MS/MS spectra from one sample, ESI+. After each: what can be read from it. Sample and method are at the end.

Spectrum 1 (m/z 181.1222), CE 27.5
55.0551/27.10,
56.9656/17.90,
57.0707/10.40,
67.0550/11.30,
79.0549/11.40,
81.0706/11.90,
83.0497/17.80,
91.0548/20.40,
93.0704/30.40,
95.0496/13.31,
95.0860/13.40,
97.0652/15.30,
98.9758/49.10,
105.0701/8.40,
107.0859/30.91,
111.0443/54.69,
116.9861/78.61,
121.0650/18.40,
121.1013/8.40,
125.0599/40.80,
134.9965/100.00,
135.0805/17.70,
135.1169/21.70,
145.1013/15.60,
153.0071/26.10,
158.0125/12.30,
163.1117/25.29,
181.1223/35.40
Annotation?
Likely formula C11H16O2 ([M+H]+, ion C11H17O2+). (p = 0.74).
Assigned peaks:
181.1223 precursor
163.1117 C11H15O+ (loss of H2O)
145.1013 C11H13+ (loss of 2 H2O)
135.1169 C10H15+ (loss of CH2O2)
135.0805 C9H11O+ (loss of C2H6O)
125.0599 C7H9O2+ (loss of C4H8)
121.1013 C9H13+ (loss of C2H4O2)
121.0650 C8H9O+ (loss of C3H8O)
111.0443 C6H7O2+ (loss of C5H10)
107.0859 C8H11+ (loss of C3H6O2)
105.0701 C8H9+ (loss of C3H8O2)
97.0652 C6H9O+ (loss of C5H8O)
95.0860 C7H11+ (loss of C4H6O2)
95.0496 C6H7O+ (loss of C5H10O)
93.0704 C7H9+ (loss of C4H8O2)
91.0548 C7H7+ (loss of C4H10O2)
83.0497 C5H7O+ (loss of C6H10O)
81.0706 C6H9+
79.0549 C6H7+
67.0550 C5H7+
57.0707 C4H9+
55.0551 C4H7+
Chance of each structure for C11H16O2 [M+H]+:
Dihydroactinidiolide, CC1(C)CCCC2(C)OC(=O)C=C12, p=9%
4-(4-methylpent-3-enyl)-2,3-dihydropyran-6-one, CC(C)=CCCC1=CC(=O)OCC1, p=7%
3-hexyl-5-methylidenefuran-2-one, C=C1C=C(CCCCCC)C(=O)O1, p=5%
something else, p=79%

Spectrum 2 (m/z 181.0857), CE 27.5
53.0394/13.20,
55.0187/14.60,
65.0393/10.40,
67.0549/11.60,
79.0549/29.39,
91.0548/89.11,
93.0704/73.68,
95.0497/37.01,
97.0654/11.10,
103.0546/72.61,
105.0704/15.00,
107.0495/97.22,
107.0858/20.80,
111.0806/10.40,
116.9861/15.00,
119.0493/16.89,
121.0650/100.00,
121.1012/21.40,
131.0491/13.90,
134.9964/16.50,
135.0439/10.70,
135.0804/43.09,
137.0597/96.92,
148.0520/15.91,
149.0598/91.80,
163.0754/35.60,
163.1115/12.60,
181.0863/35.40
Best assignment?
Tentatively Coniferyl alcohol, COc1cc(C=CCO)ccc1O (C10H12O3, [M+H]+). (p = 0.69).
Assigned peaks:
181.0863 precursor
163.0754 C10H11O2+ (loss of H2O)
149.0598 C9H9O2+ (loss of CH4O)
148.0520 C9H8O2+•
137.0597 C8H9O2+ (loss of C2H4O)
135.0804 C9H11O+ (loss of CH2O2)
135.0439 C8H7O2+ (loss of C2H6O)
131.0491 C9H7O+ (loss of CH6O2)
121.0650 C8H9O+ (loss of C2H4O2)
119.0493 C8H7O+ (loss of C2H6O2)
111.0806 C7H11O+ (loss of C3H2O2)
107.0858 C8H11+ (loss of C2H2O3)
107.0495 C7H7O+ (loss of C3H6O2)
105.0704 C8H9+ (loss of C2H4O3)
103.0546 C8H7+ (loss of C2H6O3)
97.0654 C6H9O+ (loss of C4H4O2)
95.0497 C6H7O+ (loss of C4H6O2)
93.0704 C7H9+ (loss of C3H4O3)
91.0548 C7H7+ (loss of C3H6O3)
79.0549 C6H7+
67.0549 C5H7+
65.0393 C5H5+
55.0187 C3H3O+
53.0394 C4H5+
Chance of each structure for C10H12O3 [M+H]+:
Coniferyl alcohol, COc1cc(C=CCO)ccc1O, p=69%
2-methoxy-4-[(oxiran-2-yl)methyl]phenol, COc1cc(CC2CO2)ccc1O, p=7%
something else, p=24%

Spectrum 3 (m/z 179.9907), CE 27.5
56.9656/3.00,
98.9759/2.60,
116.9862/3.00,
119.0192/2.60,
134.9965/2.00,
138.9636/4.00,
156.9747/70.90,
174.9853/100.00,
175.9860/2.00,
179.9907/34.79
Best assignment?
Likely inorganic or metal-containing ion. (p = 0.80).

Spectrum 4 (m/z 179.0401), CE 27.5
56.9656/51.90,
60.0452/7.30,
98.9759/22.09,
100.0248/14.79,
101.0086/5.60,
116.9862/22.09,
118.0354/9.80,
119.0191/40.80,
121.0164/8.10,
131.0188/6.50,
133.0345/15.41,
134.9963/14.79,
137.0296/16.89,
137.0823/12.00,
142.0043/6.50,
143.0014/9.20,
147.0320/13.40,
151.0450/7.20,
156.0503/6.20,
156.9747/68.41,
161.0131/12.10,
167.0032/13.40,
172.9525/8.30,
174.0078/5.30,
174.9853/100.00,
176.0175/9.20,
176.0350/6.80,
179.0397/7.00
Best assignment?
Mass differences fit C2H2O to 137.0296, CH2O2 to 133.0345, C2H4O2 to 119.0191.

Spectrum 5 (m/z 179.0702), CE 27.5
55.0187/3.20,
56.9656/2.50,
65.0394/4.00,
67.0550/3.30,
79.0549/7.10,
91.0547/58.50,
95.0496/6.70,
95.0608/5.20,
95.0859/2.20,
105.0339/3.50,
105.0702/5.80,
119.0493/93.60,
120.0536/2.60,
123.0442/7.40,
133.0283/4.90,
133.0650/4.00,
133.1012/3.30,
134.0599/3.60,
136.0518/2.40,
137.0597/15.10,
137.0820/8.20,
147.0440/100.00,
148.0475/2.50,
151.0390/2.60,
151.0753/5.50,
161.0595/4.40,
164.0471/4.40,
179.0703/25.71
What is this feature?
Tentatively Methyl 4-hydroxycinnamate, COC(=O)C=Cc1ccc(O)cc1 (C10H10O3, [M+H]+). (p = 0.66).
Assigned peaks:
179.0703 precursor
161.0595 C10H9O2+ (loss of H2O)
151.0753 C9H11O2+ (loss of CO)
147.0440 C9H7O2+ (loss of CH4O)
137.0597 C8H9O2+ (loss of C2H2O)
133.0650 C9H9O+ (loss of CH2O2)
133.0283 C8H5O2+ (loss of C2H6O)
123.0442 C7H7O2+ (loss of C3H4O)
119.0493 C8H7O+ (loss of C2H4O2)
105.0702 C8H9+ (loss of C2H2O3)
95.0496 C6H7O+ (loss of C4H4O2)
91.0547 C7H7+ (loss of C3H4O3)
79.0549 C6H7+
65.0394 C5H5+
Chance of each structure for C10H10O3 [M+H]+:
Methyl 4-hydroxycinnamate, COC(=O)C=Cc1ccc(O)cc1, p=66%
something else, p=34%

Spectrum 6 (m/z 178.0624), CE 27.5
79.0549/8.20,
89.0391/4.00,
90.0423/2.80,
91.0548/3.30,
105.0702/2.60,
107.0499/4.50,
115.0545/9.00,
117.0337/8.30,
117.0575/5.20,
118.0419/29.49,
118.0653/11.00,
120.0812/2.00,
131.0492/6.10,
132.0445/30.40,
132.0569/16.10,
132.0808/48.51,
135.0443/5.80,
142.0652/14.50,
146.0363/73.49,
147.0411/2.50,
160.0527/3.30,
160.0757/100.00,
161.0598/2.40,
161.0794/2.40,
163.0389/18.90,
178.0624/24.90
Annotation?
Mass differences fit CH4O to 146.0363, CH2O2 to 132.0569, C2H4O2 to 118.0419. Small ions: 142.0652 C10H8N+, 115.0545 C9H7+.

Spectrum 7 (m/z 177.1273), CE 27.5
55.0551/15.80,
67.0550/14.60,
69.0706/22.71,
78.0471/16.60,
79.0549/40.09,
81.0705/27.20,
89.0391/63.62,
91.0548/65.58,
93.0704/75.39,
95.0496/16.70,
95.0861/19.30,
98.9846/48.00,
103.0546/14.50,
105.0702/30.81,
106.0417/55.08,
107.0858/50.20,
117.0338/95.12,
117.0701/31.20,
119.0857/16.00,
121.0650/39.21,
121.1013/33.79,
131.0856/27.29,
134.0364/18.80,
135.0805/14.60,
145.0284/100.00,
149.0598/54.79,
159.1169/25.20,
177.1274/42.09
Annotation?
Composition C12H17O+; not identified further. (p = 1.00).
Assigned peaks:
177.1274 precursor
159.1169 C12H15+ (loss of H2O)
135.0805 C9H11O+ (loss of C3H6)
131.0856 C10H11+ (loss of C2H6O)
121.1013 C9H13+ (loss of C3H4O)
121.0650 C8H9O+ (loss of C4H8)
119.0857 C9H11+ (loss of C3H6O)
117.0701 C9H9+ (loss of C3H8O)
107.0858 C8H11+ (loss of C4H6O)
106.0417 C7H6O+•
105.0702 C8H9+ (loss of C4H8O)
103.0546 C8H7+ (loss of C4H10O)
95.0861 C7H11+ (loss of C5H6O)
95.0496 C6H7O+ (loss of C6H10)
93.0704 C7H9+ (loss of C5H8O)
91.0548 C7H7+ (loss of C5H10O)
89.0391 C7H5+ (loss of C5H12O)
81.0705 C6H9+ (loss of C6H8O)
79.0549 C6H7+ (loss of C6H10O)
78.0471 C6H6+•
69.0706 C5H9+
67.0550 C5H7+
55.0551 C4H7+

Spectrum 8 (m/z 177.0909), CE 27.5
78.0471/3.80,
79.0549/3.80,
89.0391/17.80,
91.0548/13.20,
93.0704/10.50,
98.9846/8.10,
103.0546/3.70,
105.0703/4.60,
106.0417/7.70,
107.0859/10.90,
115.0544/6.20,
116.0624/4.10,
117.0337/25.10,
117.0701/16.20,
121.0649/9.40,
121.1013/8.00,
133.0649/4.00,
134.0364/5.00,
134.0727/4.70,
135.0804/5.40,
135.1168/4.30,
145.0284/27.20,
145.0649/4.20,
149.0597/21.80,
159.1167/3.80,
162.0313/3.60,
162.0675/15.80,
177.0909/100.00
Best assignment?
Composition C11H13O2+; not identified further. (p = 1.00).
Assigned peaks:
177.0909 precursor
162.0675 C10H10O2+•
149.0597 C9H9O2+ (loss of C2H4)
145.0649 C10H9O+ (loss of CH4O)
135.0804 C9H11O+ (loss of C2H2O)
134.0727 C9H10O+•
134.0364 C8H6O2+•
133.0649 C9H9O+ (loss of C2H4O)
121.1013 C9H13+ (loss of C2O2)
121.0649 C8H9O+ (loss of C3H4O)
117.0701 C9H9+ (loss of C2H4O2)
117.0337 C8H5O+ (loss of C3H8O)
116.0624 C9H8+•
115.0544 C9H7+ (loss of C2H6O2)
107.0859 C8H11+ (loss of C3H2O2)
106.0417 C7H6O+•
105.0703 C8H9+ (loss of C3H4O2)
103.0546 C8H7+ (loss of C3H6O2)
93.0704 C7H9+ (loss of C4H4O2)
91.0548 C7H7+ (loss of C4H6O2)
89.0391 C7H5+ (loss of C4H8O2)
79.0549 C6H7+ (loss of C5H6O2)
78.0471 C6H6+•
Chance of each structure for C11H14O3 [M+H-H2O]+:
Methoxyeugenol, C=CCc1cc(OC)c(O)c(OC)c1, p=11%
something else, p=89%

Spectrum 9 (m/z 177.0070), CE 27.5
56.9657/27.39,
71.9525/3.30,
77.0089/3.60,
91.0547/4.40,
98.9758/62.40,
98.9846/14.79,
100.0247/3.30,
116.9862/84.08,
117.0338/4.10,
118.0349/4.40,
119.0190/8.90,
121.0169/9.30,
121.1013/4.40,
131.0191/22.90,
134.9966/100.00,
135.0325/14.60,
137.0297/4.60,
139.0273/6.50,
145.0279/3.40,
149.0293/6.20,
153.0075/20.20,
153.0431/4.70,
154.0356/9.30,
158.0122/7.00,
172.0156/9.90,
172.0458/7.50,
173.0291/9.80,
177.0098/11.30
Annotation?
Likely calcium adduct ion: CaC4H9O5+. (p = 0.76).

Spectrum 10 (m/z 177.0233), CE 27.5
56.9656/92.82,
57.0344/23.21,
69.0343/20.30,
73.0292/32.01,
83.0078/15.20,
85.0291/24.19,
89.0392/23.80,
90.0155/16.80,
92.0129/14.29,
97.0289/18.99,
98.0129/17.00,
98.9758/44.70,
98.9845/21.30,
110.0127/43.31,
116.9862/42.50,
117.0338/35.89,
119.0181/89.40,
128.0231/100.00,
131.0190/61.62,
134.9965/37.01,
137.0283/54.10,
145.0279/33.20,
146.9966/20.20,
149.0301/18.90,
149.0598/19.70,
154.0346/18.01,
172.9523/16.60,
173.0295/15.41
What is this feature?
Mass differences fit CH2O2 to 131.0190, C6H6 to 98.9758. Small ions: 97.0289 C5H5O2+.

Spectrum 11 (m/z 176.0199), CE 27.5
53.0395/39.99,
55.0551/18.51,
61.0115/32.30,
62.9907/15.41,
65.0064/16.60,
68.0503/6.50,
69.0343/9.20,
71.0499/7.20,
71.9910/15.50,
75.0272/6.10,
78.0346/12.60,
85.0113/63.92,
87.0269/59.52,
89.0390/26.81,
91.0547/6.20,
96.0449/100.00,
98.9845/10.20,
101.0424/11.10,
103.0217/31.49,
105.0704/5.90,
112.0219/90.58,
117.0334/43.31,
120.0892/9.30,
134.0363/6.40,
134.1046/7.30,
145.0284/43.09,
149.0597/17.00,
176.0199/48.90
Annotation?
Tentatively 1-Methylsulfinylbutenyl isothiocyante, C[S+]([O-])C=CCCN=C=S (C6H9NOS2, [M+H]+). (p = 0.66).
Assigned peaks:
176.0199 precursor
112.0219 C5H6NS+ (loss of CH4OS)
103.0217 C4H7OS+ (loss of C2H3NS)
101.0424 C5H9S+ (loss of CHNOS)
96.0449 C5H6NO+ (loss of CH4S2)
87.0269 C4H7S+ (loss of C2H3NOS)
85.0113 C4H5S+ (loss of C2H5NOS)
78.0346 C5H4N+ (loss of CH6OS2)
75.0272 C3H7S+
71.9910 C2H2NS+
71.0499 C4H7O+
69.0343 C4H5O+
68.0503 C4H6N+
65.0064 CH5OS+
62.9907 CH3OS+
61.0115 C2H5S+
55.0551 C4H7+
53.0395 C4H5+
Chance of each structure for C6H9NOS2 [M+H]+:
1-Methylsulfinylbutenyl isothiocyante, C[S+]([O-])C=CCCN=C=S, p=66%
something else, p=34%

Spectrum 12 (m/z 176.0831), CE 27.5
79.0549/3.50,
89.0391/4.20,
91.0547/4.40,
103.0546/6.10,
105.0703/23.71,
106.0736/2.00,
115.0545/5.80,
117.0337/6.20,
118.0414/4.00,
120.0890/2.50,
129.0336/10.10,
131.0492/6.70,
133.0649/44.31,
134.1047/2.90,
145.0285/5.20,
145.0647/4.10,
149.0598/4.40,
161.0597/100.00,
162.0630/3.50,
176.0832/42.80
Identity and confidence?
Small ions: 115.0545 C9H7+, 105.0703 C8H9+, 103.0546 C8H7+.

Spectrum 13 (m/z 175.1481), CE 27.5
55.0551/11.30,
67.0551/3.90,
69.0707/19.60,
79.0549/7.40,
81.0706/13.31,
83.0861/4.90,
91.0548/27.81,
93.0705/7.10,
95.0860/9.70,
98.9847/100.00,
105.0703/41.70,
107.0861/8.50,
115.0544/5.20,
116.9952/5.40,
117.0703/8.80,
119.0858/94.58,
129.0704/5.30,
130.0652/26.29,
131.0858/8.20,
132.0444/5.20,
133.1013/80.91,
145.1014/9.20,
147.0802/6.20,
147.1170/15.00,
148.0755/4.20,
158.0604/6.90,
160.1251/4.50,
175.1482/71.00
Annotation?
Composition C13H19+; not identified further. (p = 1.00).
Assigned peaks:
175.1482 precursor
147.1170 C11H15+ (loss of C2H4)
145.1014 C11H13+ (loss of C2H6)
133.1013 C10H13+ (loss of C3H6)
131.0858 C10H11+ (loss of C3H8)
119.0858 C9H11+ (loss of C4H8)
117.0703 C9H9+ (loss of C4H10)
107.0861 C8H11+ (loss of C5H8)
105.0703 C8H9+ (loss of C5H10)
95.0860 C7H11+ (loss of C6H8)
93.0705 C7H9+ (loss of C6H10)
91.0548 C7H7+ (loss of C6H12)
83.0861 C6H11+ (loss of C7H8)
81.0706 C6H9+ (loss of C7H10)
79.0549 C6H7+ (loss of C7H12)
69.0707 C5H9+
55.0551 C4H7+
Chance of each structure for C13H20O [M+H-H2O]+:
2,5,5-trimethyl-1,3,6,7-tetrahydronaphthalen-2-ol, CC1(O)CC=C2C(=CCCC2(C)C)C1, p=12%
CC1=CC2=CC(O)CC(C)(C)C2CC1 (in silico), p=3%
something else, p=85%

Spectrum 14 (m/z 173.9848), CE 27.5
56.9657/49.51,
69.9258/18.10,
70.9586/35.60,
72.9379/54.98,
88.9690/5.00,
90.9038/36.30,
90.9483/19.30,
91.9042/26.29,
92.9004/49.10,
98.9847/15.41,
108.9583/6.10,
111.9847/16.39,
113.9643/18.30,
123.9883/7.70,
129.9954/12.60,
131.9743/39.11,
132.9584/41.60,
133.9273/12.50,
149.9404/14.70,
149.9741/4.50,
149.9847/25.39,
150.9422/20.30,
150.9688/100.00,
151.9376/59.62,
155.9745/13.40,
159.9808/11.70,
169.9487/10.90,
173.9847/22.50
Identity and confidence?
Likely inorganic or metal-containing ion. (p = 0.80).

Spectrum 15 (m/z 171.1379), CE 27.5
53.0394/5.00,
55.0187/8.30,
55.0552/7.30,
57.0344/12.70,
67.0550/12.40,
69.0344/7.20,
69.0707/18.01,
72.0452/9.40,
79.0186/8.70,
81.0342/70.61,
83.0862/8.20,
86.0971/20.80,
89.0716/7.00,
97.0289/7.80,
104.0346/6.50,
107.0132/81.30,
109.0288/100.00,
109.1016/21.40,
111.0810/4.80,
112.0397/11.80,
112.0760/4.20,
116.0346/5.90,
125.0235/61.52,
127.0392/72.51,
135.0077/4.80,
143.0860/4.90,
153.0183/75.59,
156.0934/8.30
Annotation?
Small ions: 109.1016 C8H13+.

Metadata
Organism listed for the study: Triadica sebifera
Instrument: Q Exactive
Study: Reference metabolome of Triadica sebifera, several tissues, redundant spectra removed
